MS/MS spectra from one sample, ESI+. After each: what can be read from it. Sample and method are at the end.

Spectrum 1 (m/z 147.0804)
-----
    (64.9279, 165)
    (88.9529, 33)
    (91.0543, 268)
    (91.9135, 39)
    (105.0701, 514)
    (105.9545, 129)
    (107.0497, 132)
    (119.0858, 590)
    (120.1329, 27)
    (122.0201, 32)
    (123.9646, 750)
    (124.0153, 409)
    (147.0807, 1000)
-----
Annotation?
Ion formula C10H11O+; adduct and structure open. Confidence 1.00. Elutes at 280 s.
Possible structures for C10H12O2 [M+H-H2O]+ (probability): 4-Isopropylbenzoic acid, CC(C)c1ccc(C(=O)O)cc1, p=0.05; Thymoquinone, CC1=CC(=O)C(C(C)C)=CC1=O, p=0.03; 2,4,6-trimethylbenzoic acid, Cc1cc(C)c(C(=O)O)c(C)c1, p=0.03; not listed, p=0.89
Peak assignments: m/z 91.0543 C7H7+; m/z 105.0701 C8H9+; m/z 107.0497 C7H7O+; m/z 119.0858 C9H11+; m/z 147.0807 precursor

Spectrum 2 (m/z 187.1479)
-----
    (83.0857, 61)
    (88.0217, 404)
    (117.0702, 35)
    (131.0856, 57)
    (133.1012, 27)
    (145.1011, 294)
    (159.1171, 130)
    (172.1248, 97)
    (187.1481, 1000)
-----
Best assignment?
Ion formula C14H19+; adduct and structure open. Confidence 1.00. Elutes at 299 s.
Peak assignments: m/z 83.0857 C6H11+; m/z 117.0702 C9H9+; m/z 131.0856 C10H11+; m/z 133.1012 C10H13+; m/z 145.1011 C11H13+; m/z 159.1171 C12H15+; m/z 172.1248 C13H16+•; m/z 187.1481 precursor

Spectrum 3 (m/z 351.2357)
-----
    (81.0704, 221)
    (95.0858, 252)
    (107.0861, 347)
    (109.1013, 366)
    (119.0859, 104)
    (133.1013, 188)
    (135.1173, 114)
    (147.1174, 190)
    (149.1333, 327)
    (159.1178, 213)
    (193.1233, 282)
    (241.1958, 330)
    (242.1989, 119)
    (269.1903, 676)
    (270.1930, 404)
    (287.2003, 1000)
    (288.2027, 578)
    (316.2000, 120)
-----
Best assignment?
Mass differences fit H2O + NH3 to 316.2000. Fragments with one fitting formula: 149.1333 C11H17+, 147.1174 C11H15+, 135.1173 C10H15+, 133.1013 C10H13+, 119.0859 C9H11+, 109.1013 C8H13+, 107.0861 C8H11+, 95.0858 C7H11+, 81.0704 C6H9+. No formula scored well. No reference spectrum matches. Elutes at 313 s.

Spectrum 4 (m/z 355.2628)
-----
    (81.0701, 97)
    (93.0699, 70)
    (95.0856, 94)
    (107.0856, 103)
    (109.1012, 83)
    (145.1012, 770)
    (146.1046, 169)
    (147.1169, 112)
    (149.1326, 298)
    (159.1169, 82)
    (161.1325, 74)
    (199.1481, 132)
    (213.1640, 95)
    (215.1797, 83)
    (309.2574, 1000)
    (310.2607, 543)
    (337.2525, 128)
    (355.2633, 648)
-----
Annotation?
Tentatively 12-Ketolithocholic acid, CC(CCC(=O)O)C1CCC2C3CCC4CC(O)CCC4(C)C3CC(=O)C12C or a related isomer (C24H38O4, [M+H-2H2O]+). Confidence 0.68. Elutes at 326 s.
Possible structures for C24H38O4 [M+H-2H2O]+ (probability): 12-Ketolithocholic acid, CC(CCC(=O)O)C1CCC2C3CCC4CC(O)CCC4(C)C3CC(=O)C12C, p=0.29; not listed, p=0.71
Peak assignments: m/z 81.0701 C6H9+; m/z 93.0699 C7H9+; m/z 95.0856 C7H11+; m/z 107.0856 C8H11+; m/z 109.1012 C8H13+; m/z 145.1012 C11H13+; m/z 147.1169 C11H15+; m/z 149.1326 C11H17+; m/z 159.1169 C12H15+; m/z 161.1325 C12H17+; m/z 199.1481 C15H19+; m/z 213.1640 C16H21+; m/z 215.1797 C16H23+; m/z 309.2574 C23H33+; m/z 337.2525 C24H33O+; m/z 355.2633 precursor

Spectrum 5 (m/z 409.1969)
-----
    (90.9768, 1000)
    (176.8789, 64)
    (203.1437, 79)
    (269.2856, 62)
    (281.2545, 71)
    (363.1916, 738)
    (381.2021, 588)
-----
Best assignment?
Mass differences fit CO to 381.2021, CH2O2 to 363.1916. No formula scored well. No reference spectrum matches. Elutes at 336 s.

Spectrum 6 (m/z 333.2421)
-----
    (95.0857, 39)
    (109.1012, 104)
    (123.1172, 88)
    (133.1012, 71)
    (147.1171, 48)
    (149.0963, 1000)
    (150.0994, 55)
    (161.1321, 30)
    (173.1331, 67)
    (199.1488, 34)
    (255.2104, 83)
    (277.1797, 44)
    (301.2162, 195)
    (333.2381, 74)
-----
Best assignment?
C21H33O3+; most likely C21H32O3 as [M+H]+. No structure assigned. Confidence 0.71. Elutes at 349 s.
Possible structures for C21H32O3 [M+H]+ (probability): C=C1CC23CCC4C(C)(C(=O)O)CCCC4(C)C2CCC1(OC)C3, p=0.15; COC(=O)C1(C)CCCC2(C)C3=C(CCC12)C(C(C)C)=C(O)CC3, p=0.04; COC1CC2C(=CCC3C(C)(C(=O)O)CCCC23C)C=C1C(C)C, p=0.04; not listed, p=0.77
Peak assignments: m/z 109.1012 C8H13+; m/z 123.1172 C9H15+; m/z 133.1012 C10H13+; m/z 147.1171 C11H15+; m/z 149.0963 C10H13O+; m/z 173.1331 C13H17+; m/z 255.2104 C19H27+; m/z 277.1797 C17H25O3+; m/z 301.2162 C20H29O2+

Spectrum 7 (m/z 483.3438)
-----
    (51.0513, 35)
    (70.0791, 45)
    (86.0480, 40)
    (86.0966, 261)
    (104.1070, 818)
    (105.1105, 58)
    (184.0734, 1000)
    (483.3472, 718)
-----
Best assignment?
Fragments with one fitting formula: 104.1070 C5H14NO+, 86.0966 C5H12N+. No formula scored well. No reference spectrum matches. Elutes at 354 s.

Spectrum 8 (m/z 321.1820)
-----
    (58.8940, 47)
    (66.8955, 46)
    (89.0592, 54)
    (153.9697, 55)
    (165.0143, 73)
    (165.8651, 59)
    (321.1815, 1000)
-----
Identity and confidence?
Ion formula C20H26NaO2+; adduct and structure open. This ion alone may not settle the call. Elutes at 356 s.

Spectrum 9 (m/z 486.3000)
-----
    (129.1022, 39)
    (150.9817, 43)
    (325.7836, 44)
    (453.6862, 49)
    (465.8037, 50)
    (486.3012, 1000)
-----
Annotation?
Best ion formula, uncertain: C27H45NNaO3S+. This ion alone may not settle the call. Elutes at 361 s.

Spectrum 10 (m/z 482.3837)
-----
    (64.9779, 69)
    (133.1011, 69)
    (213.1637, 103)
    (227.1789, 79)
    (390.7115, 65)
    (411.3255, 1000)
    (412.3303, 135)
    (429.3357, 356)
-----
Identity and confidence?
Tentatively CC(CCCC(C)C1CCC2C3C(O)CC4CC(O)CCC4(C)C3CC(O)C12C)CC(=O)O or a related isomer (C28H48O5, [M+NH4]+). Class: Steroids and steroid derivatives. Confidence 0.51. Elutes at 361 s.
Possible structures for C28H48O5 [M+NH4]+ (probability): CC(CCC(C)C1CCC2C3C(O)CC4CC(O)CCC4(C)C3CC(O)C12C)C(C)C(=O)O, p=0.06; CCCCC1(O)CC2CC(O)CCC2(C)C2CC(O)C3(C)C(C(C)CCC(=O)O)CCC3C21, p=0.05; CC(CCCC(C)C1CCC2C3C(O)CC4CC(O)CCC4(C)C3CC(O)C12C)CC(=O)O, p=0.03; not listed, p=0.86
Peak assignments: m/z 133.1011 C10H13+; m/z 213.1637 C16H21+; m/z 227.1789 C17H23+; m/z 411.3255 C28H43O2+; m/z 429.3357 C28H45O3+

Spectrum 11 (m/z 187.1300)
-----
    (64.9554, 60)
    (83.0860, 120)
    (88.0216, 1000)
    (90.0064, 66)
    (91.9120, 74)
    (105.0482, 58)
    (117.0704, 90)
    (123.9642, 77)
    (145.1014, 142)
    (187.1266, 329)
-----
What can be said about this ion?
No formula scored well. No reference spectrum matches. Elutes at 369 s.

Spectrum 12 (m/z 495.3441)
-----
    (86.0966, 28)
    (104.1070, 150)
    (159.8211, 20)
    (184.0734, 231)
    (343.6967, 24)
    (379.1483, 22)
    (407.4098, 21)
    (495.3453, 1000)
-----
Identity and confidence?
Fragments with one fitting formula: 104.1070 C5H14NO+, 86.0966 C5H12N+. No formula scored well. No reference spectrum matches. Elutes at 372 s.

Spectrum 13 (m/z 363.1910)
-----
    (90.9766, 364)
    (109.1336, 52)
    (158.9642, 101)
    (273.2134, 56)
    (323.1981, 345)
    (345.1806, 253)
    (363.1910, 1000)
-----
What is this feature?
Best ion formula, uncertain: C19H27N2O5+. This scan alone may not settle the call. Confidence 0.71. Elutes at 376 s.
Peak assignments: m/z 345.1806 C19H25N2O4+; m/z 363.1910 precursor

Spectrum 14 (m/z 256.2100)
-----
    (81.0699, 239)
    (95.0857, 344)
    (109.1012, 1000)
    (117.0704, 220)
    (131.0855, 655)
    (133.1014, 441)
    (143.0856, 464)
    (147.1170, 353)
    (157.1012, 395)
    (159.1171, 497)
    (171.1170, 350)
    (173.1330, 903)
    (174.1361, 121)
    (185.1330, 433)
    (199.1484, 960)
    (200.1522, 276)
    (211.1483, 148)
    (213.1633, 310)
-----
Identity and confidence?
Fragments with one fitting formula: 109.1012 C8H13+, 95.0857 C7H11+, 81.0699 C6H9+. No formula scored well. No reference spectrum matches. Elutes at 377 s.

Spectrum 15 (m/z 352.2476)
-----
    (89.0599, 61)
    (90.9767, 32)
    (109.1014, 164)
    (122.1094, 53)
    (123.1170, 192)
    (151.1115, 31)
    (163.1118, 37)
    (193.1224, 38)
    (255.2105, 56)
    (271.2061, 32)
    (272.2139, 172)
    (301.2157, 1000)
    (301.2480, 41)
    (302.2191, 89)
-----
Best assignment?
Best ion formula, uncertain: C20H34NO4+. Elutes at 378 s.

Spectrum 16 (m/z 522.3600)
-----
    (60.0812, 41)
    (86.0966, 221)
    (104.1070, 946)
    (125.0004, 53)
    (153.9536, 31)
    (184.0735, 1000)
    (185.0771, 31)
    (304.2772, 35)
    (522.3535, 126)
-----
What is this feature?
Fragments with one fitting formula: 104.1070 C5H14NO+, 86.0966 C5H12N+. No formula scored well. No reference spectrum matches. Elutes at 383 s.

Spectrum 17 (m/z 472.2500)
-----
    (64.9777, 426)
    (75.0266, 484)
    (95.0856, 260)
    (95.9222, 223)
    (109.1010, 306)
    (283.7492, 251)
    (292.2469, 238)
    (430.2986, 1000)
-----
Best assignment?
Fragments with one fitting formula: 109.1010 C8H13+, 95.0856 C7H11+. No formula scored well. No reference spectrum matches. Elutes at 406 s.

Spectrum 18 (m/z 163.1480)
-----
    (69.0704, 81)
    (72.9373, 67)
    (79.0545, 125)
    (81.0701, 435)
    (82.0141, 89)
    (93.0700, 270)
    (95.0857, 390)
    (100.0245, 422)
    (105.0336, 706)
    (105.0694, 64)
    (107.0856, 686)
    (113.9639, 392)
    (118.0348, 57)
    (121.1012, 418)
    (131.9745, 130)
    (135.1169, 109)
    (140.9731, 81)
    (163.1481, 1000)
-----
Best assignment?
Ion formula C12H19+; adduct and structure open. Confidence 0.99. Elutes at 406 s.
Peak assignments: m/z 69.0704 C5H9+; m/z 79.0545 C6H7+; m/z 81.0701 C6H9+; m/z 93.0700 C7H9+; m/z 95.0857 C7H11+; m/z 105.0694 C8H9+; m/z 107.0856 C8H11+; m/z 121.1012 C9H13+; m/z 135.1169 C10H15+; m/z 163.1481 precursor

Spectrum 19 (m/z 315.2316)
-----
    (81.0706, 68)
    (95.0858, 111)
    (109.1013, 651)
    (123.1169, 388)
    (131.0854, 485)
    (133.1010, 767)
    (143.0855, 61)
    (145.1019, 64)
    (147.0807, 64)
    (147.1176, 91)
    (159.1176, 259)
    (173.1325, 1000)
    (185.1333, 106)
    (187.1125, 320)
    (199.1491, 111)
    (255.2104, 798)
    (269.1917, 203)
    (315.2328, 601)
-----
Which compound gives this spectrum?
C21H31O2+; most likely C21H30O2 as [M+H]+. No structure assigned. Class: Prenol lipids. Confidence 0.78. Elutes at 409 s.
Possible structures for C21H30O2 [M+H]+ (probability): Methyl dehydroabietate, COC(=O)C1(C)CCCC2(C)c3ccc(C(C)C)cc3CCC12, p=0.28; Cc1cc2c(cc1C(C)C)CCC1C(C)(C(=O)O)CCCC21C, p=0.03; not listed, p=0.69
Peak assignments: m/z 81.0706 C6H9+; m/z 95.0858 C7H11+; m/z 109.1013 C8H13+; m/z 123.1169 C9H15+; m/z 131.0854 C10H11+; m/z 133.1010 C10H13+; m/z 143.0855 C11H11+; m/z 145.1019 C11H13+; m/z 147.0807 C10H11O+; m/z 147.1176 C11H15+; m/z 159.1176 C12H15+; m/z 173.1325 C13H17+; m/z 185.1333 C14H17+; m/z 187.1125 C13H15O+; m/z 199.1491 C15H19+; m/z 255.2104 C19H27+; m/z 315.2328 precursor

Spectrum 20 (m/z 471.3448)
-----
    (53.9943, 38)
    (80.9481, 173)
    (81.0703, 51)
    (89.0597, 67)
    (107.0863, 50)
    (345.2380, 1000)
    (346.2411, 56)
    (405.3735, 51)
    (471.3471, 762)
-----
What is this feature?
Best ion formula, uncertain: C28H48NaO4+. Elutes at 417 s.

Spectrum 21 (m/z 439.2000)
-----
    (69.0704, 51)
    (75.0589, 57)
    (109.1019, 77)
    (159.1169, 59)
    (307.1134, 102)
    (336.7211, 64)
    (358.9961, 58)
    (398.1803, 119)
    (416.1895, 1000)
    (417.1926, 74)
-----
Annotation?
Fragments with one fitting formula: 159.1169 C12H15+, 109.1019 C8H13+, 69.0704 C5H9+. No formula scored well. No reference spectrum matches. Elutes at 448 s.

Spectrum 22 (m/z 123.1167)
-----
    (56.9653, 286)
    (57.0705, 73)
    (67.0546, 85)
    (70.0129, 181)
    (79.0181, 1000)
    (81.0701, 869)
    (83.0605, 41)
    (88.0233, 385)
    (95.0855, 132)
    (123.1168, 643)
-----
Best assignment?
Best ion formula, uncertain: C9H15+. Much of the strong signal is not assigned to this ion. Elutes at 450 s.

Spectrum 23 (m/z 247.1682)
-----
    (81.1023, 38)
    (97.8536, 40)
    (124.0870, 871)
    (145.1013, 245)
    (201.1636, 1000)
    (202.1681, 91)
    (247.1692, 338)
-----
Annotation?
Best ion formula, uncertain: C16H23O2+. Confidence 0.77. Elutes at 451 s.
Peak assignments: m/z 145.1013 C11H13+; m/z 201.1636 C15H21+; m/z 247.1692 precursor

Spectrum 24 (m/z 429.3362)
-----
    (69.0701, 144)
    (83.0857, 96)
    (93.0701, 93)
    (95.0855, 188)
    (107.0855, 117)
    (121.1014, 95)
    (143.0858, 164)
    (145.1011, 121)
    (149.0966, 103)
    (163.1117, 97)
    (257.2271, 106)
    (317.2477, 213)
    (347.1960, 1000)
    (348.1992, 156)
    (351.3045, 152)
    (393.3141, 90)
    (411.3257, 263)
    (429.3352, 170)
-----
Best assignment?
Ion formula C28H45O3+; adduct and structure open. Confidence 1.00. Elutes at 451 s.
Peak assignments: m/z 69.0701 C5H9+; m/z 83.0857 C6H11+; m/z 93.0701 C7H9+; m/z 95.0855 C7H11+; m/z 107.0855 C8H11+; m/z 121.1014 C9H13+; m/z 143.0858 C11H11+; m/z 145.1011 C11H13+; m/z 149.0966 C10H13O+; m/z 163.1117 C11H15O+; m/z 257.2271 C19H29+; m/z 317.2477 C21H33O2+; m/z 351.3045 C26H39+; m/z 393.3141 C28H41O+; m/z 411.3257 C28H43O2+; m/z 429.3352 precursor

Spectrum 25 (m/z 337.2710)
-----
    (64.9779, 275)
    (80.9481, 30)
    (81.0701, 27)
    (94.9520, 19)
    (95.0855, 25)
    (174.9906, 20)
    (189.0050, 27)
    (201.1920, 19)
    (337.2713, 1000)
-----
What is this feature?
Fragments with one fitting formula: 95.0855 C7H11+, 81.0701 C6H9+. No formula scored well. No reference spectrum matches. Elutes at 479 s.

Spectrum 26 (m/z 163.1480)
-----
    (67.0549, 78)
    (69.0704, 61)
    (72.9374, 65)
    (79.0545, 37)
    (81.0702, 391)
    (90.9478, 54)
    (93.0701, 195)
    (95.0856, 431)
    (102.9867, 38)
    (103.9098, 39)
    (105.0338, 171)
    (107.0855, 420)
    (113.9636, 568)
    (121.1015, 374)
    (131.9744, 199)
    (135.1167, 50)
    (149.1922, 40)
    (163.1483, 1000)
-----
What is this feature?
Ion formula C12H19+; adduct and structure open. Confidence 0.99. Elutes at 491 s.
Peak assignments: m/z 67.0549 C5H7+; m/z 69.0704 C5H9+; m/z 79.0545 C6H7+; m/z 81.0702 C6H9+; m/z 93.0701 C7H9+; m/z 95.0856 C7H11+; m/z 107.0855 C8H11+; m/z 121.1015 C9H13+; m/z 135.1167 C10H15+; m/z 163.1483 precursor

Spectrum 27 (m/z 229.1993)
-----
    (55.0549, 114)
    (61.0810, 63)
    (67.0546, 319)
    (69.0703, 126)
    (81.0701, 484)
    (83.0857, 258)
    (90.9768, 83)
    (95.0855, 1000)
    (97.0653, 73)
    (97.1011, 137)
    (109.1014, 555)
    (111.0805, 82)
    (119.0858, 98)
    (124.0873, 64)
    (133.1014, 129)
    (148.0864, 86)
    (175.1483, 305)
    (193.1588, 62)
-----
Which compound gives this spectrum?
Fragments with one fitting formula: 97.1011 C7H13+, 83.0857 C6H11+, 69.0703 C5H9+, 55.0549 C4H7+. No formula scored well. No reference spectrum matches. Elutes at 498 s.

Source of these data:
Organism or sample type: Rattus norvegicus
Instrument: Q Exactive
Preparation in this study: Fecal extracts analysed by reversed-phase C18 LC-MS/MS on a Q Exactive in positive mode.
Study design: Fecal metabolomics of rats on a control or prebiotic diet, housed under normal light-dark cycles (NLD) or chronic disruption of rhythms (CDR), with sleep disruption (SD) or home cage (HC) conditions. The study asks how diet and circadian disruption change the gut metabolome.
Run details: setting: normal light-dark cycle; treatment: control diet; material: feces
Project: ONR Primary - Rat - fecal
MassIVE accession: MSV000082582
